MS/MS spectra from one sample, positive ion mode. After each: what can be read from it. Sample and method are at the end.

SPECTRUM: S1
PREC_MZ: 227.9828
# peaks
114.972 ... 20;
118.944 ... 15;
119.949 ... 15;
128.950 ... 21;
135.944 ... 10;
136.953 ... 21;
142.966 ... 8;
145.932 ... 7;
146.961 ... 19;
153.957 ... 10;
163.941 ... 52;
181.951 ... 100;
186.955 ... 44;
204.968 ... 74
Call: Reads as inorganic or metal-containing ion. Elutes at 623 s.

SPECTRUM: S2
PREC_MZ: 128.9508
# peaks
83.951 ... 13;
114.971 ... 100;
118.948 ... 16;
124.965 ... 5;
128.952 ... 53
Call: Reads as inorganic or metal-containing ion. Elutes at 623 s.

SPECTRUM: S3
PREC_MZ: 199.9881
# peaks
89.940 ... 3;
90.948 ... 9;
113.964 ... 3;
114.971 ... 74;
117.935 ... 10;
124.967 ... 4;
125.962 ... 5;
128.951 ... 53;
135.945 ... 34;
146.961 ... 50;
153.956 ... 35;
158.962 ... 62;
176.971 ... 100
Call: Reads as inorganic or metal-containing ion. Elutes at 623 s.

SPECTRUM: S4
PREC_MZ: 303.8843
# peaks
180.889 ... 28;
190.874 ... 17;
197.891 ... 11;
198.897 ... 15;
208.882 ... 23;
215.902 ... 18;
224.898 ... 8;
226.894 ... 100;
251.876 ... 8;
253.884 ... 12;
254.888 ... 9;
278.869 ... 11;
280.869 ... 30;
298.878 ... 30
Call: Reads as inorganic or metal-containing ion. Elutes at 624 s.

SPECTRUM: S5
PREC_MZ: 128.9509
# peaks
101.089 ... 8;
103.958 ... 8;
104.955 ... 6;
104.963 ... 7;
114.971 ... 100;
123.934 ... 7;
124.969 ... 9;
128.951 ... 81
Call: Reads as inorganic or metal-containing ion. Elutes at 624 s.

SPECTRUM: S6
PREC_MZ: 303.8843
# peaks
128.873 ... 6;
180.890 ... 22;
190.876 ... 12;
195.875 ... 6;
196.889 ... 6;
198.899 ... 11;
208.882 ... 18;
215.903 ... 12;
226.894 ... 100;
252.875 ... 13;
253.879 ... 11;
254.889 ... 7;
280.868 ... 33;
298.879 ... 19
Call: Reads as inorganic or metal-containing ion. Elutes at 625 s.

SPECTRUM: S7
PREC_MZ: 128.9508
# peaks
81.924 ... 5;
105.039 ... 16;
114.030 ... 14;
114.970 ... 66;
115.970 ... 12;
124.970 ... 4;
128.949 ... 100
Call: Tentative composition C2H3Cl2O2+. This scan alone may not settle the call. Much of the strong signal is not assigned to this ion. Elutes at 623 s.

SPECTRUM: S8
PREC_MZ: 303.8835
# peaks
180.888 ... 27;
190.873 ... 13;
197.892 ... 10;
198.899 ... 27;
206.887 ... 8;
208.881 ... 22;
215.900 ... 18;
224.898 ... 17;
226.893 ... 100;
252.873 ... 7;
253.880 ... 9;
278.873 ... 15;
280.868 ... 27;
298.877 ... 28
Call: Reads as inorganic or metal-containing ion. Elutes at 623 s.

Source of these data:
Source: Homo sapiens
Mass spectrometer: maXis
Preparation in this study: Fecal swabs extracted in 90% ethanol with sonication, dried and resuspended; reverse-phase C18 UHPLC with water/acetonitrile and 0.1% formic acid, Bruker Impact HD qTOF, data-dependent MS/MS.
Material: feces (swab extract)
Extract: 90% ethanol
Study: AMG 500 09202016
